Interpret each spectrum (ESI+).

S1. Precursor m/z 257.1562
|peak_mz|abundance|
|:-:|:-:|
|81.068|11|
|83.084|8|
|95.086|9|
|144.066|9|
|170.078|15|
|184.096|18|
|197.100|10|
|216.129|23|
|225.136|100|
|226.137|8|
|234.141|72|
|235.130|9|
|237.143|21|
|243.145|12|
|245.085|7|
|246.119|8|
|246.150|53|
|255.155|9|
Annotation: Low-mass fragments fit 95.086 C7H11+, 83.084 C6H11+. tR 406 s.

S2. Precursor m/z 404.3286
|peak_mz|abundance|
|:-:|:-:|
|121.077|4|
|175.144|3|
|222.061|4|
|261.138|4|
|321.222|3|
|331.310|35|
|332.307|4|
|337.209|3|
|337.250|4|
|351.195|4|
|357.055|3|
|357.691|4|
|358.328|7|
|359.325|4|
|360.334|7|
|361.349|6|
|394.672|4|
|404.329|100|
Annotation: Likely formula C24H41N3O2 ([M+H]+, ion C24H42N3O2+). Class: Carboxylic acids and derivatives. This scan alone may not settle the call. tR 389 s.
Peaks: m/z 121.077 C7H9N2+; m/z 175.144 C8H19N2O2+; m/z 331.310 C22H39N2+ loss of C2H3NO2; m/z 332.307 C21H38N3+ loss of C3H4O2; m/z 360.334 C23H42N3+ loss of CO2; m/z 404.329 C24H42N3O2+ (precursor)
Possible structures for C24H41N3O2 [M+H]+ (probability): CCCCCCCCC=CCCCCCCCC1NC(C(=O)O)Cc2[nH]cnc21 (in silico) (16%); other (84%)

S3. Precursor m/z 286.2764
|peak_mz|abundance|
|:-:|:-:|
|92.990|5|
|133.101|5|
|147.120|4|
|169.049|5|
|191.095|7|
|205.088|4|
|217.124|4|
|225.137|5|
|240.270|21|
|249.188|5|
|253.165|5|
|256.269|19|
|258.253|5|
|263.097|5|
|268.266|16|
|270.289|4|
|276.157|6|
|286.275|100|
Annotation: The ion is C17H36NO2+. This scan alone may not settle the call. tR 412 s.

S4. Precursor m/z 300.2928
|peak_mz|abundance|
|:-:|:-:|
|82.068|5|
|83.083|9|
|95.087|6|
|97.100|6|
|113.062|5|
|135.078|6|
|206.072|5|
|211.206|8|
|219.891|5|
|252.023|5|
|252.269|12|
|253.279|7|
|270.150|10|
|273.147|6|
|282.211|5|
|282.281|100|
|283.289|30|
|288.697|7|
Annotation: Likely formula C18H37NO2 ([M+H]+, ion C18H38NO2+). This scan alone may not settle the call. tR 416 s.
Peaks: m/z 95.087 C7H11+; m/z 97.100 C7H13+; m/z 211.206 C14H27O+ loss of C4H11NO; m/z 252.269 C17H34N+ loss of CH4O2; m/z 282.281 C18H36NO+ loss of H2O

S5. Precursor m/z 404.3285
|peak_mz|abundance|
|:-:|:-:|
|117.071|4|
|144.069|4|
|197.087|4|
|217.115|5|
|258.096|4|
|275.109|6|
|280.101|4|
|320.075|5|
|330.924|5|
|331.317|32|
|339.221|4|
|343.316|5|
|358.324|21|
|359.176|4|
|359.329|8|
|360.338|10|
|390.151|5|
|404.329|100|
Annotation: The ion is C24H42N3O2+. This scan alone may not settle the call. tR 387 s.

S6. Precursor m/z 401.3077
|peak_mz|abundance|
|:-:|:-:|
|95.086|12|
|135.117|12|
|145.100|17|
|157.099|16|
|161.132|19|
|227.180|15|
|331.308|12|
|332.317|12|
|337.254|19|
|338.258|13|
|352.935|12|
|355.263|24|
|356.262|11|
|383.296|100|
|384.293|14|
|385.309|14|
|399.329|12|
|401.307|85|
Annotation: Ion formula probably C26H41O3+. tR 395 s.
Peaks: m/z 95.086 C7H11+; m/z 135.117 C10H15+; m/z 145.100 C11H13+; m/z 157.099 C12H13+; m/z 161.132 C12H17+; m/z 227.180 C17H23+; m/z 337.254 C24H33O+ loss of C2H8O2; m/z 355.263 C24H35O2+ loss of C2H6O; m/z 383.296 C26H39O2+ loss of H2O; m/z 401.307 C26H41O3+ (precursor)

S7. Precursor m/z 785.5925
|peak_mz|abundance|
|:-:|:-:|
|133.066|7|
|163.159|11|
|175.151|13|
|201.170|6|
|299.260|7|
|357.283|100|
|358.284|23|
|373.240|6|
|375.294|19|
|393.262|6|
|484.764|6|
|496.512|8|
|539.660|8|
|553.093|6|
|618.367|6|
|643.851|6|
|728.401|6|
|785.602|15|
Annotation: The ion is C48H81O8+. Some main peaks are unassigned, so the spectrum may be mixed. tR 415 s.

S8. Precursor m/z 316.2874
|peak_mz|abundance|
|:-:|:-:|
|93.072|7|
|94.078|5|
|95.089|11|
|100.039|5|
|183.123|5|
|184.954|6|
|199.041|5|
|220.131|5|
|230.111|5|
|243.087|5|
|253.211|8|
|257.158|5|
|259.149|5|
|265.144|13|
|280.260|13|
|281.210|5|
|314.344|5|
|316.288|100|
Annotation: Ion formula probably C18H38NO3+. This scan alone may not settle the call. tR 383 s.

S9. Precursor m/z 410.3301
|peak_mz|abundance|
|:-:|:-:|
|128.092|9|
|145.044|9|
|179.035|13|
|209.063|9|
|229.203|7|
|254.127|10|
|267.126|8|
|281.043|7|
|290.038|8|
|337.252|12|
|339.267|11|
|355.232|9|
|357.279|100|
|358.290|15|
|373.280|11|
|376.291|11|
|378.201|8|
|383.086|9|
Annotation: The ion is C24H44NO4+. This scan alone may not settle the call. tR 413 s.
Peaks: m/z 339.267 C24H35O+ loss of H9NO3; m/z 357.279 C24H37O2+ loss of 2 H2O + NH3
Possible structures for C24H40O4 [M+NH4]+ (probability): Hyodeoxycholic acid, CC(CCC(=O)O)C1CCC2C3CC(O)C4CC(O)CCC4(C)C3CCC12C (9%); ChenoDeoxyCholic acid, CC(CCC(=O)O)C1CCC2C3C(O)CC4CC(O)CCC4(C)C3CCC12C (3%); Isodeoxycholic acid, CC(CCC(=O)O)C1CCC2C3C(O)CC4CCCCC4(C)C3CC(O)C12C (3%); other (85%)

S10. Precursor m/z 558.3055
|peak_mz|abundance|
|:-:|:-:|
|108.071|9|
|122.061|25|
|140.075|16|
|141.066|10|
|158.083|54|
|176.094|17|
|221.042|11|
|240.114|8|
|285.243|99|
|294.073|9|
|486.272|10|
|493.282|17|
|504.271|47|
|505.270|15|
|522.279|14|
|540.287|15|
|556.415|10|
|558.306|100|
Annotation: Neutral losses: 3 H2O to 504.271. tR 393 s.

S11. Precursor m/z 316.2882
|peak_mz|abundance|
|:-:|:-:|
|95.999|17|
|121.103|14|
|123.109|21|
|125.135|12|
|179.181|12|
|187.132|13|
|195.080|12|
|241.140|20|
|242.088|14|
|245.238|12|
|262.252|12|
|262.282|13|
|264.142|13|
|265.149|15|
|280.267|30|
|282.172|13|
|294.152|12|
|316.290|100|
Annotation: Neutral losses: 2 H2O to 280.267. tR 385 s.

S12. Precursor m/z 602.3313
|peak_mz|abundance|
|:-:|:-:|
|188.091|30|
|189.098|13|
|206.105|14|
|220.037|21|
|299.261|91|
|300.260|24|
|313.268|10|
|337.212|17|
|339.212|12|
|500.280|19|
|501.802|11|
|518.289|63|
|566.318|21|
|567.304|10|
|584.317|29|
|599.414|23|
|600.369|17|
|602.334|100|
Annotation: Neutral losses: H2O to 584.317. tR 414 s.

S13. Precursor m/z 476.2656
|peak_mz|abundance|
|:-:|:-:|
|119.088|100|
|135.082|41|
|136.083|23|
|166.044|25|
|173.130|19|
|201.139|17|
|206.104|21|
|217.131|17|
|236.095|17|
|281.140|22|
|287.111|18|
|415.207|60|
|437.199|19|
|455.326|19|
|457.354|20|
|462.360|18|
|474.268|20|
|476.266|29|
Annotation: No confident match or formula. tR 389 s.

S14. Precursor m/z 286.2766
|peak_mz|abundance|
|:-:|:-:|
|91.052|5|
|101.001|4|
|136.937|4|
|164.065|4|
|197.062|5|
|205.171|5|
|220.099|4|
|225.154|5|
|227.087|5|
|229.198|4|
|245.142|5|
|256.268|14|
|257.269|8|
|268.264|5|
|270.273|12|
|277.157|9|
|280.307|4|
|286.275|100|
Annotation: Ion formula probably C17H36NO2+. This scan alone may not settle the call. tR 413 s.

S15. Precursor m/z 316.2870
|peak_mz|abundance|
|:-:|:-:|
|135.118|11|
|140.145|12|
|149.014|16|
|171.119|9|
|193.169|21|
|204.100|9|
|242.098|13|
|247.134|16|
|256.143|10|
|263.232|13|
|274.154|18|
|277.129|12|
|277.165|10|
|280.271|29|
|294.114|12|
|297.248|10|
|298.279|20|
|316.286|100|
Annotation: Ion formula probably C18H38NO3+. This scan alone may not settle the call. Some main peaks are unassigned, so the spectrum may be mixed. tR 381 s.

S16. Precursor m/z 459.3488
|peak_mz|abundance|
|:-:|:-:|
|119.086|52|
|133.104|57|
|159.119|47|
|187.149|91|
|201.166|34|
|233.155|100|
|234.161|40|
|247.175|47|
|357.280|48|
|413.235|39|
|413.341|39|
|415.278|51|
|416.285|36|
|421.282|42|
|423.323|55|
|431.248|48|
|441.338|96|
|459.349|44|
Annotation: Ion formula probably C29H47O4+. tR 409 s.
Peaks: m/z 119.086 C9H11+; m/z 187.149 C14H19+; m/z 233.155 C15H21O2+; m/z 357.280 C24H37O2+; m/z 413.341 C28H45O2+ loss of CH2O2; m/z 423.323 C29H43O2+ loss of 2 H2O; m/z 441.338 C29H45O3+ loss of H2O; m/z 459.349 C29H47O4+ (precursor)
Possible structures for C29H46O4 [M+H]+ (probability): Platanic acid, CC(=O)C1CCC2(C(=O)O)CCC3(C)C(CCC4C5(C)CCC(O)C(C)(C)C5CCC43C)C12 (22%); other (78%)

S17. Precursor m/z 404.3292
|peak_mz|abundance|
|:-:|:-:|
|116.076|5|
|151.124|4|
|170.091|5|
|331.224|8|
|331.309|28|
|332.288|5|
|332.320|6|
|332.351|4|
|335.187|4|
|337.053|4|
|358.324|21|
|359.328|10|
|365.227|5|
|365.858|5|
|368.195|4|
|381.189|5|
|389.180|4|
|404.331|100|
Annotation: Ion formula probably C24H42N3O2+. This scan alone may not settle the call. tR 388 s.

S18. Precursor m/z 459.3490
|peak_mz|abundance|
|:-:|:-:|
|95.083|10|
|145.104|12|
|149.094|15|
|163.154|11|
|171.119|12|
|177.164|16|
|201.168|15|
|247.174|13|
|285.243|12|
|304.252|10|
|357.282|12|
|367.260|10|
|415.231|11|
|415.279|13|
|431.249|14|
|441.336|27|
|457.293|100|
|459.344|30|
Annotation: Ion formula probably C29H47O4+. This scan alone may not settle the call. Some main peaks are unassigned, so the spectrum may be mixed. tR 413 s.

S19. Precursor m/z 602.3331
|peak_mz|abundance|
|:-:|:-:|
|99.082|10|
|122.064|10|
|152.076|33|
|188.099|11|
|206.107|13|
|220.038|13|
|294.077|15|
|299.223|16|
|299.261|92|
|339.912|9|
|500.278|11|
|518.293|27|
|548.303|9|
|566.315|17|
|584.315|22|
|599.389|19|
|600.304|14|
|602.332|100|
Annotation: Neutral losses: 2 H2O to 566.315, 3 H2O to 548.303. Low-mass fragments fit 99.082 C6H11O+. tR 415 s.

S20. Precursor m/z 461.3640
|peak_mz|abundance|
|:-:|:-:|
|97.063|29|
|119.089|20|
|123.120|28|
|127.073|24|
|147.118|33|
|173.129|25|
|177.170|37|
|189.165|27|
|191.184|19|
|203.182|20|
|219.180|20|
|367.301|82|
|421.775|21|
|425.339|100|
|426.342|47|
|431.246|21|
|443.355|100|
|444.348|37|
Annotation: Ion formula probably C29H49O4+. tR 404 s.
Peaks: m/z 97.063 C6H9O+; m/z 147.118 C11H15+; m/z 189.165 C14H21+; m/z 367.301 C26H39O+ loss of C3H10O3; m/z 425.339 C29H45O2+ loss of 2 H2O; m/z 443.355 C29H47O3+ loss of H2O

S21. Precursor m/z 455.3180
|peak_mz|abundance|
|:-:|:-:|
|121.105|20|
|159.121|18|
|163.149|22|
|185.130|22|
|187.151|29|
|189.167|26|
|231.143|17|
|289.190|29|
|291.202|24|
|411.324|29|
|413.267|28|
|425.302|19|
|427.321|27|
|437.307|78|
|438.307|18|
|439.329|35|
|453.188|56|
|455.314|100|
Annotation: The ion is C29H43O4+. This scan alone may not settle the call. Some main peaks are unassigned, so the spectrum may be mixed. tR 382 s.

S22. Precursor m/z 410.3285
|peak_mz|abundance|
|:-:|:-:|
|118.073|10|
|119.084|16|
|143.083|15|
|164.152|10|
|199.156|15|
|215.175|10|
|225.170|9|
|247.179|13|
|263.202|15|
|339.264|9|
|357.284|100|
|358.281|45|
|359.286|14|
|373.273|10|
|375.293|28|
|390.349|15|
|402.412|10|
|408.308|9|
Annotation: Neutral losses: H2O + NH3 to 375.293. tR 411 s.

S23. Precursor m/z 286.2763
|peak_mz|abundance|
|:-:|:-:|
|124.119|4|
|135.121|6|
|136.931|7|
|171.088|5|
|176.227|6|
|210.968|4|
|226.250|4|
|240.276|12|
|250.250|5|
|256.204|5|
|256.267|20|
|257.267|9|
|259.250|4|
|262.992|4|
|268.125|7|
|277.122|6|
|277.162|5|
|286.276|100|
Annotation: The ion is C17H36NO2+. This scan alone may not settle the call. tR 415 s.

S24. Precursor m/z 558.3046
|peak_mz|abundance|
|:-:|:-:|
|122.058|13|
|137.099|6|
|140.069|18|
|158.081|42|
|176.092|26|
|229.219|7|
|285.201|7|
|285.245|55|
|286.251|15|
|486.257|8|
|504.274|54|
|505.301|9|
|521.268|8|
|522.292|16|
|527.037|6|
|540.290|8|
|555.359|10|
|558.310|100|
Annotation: Neutral losses: H2O to 540.290, 3 H2O to 504.274. tR 394 s.

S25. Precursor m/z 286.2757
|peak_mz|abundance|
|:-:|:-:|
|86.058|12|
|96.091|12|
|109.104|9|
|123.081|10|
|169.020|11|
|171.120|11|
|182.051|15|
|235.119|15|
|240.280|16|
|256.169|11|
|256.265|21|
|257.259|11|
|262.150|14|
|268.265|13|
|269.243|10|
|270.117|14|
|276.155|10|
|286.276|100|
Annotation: Ion formula probably C17H36NO2+. tR 410 s.

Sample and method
Species: Mus musculus
Instrument: maXis
Preparation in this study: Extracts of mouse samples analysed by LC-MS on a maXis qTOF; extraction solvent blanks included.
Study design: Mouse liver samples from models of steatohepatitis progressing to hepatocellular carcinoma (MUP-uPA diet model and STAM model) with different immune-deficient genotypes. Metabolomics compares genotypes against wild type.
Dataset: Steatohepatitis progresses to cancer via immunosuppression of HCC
Keywords: HCC, NAFLD, NASH
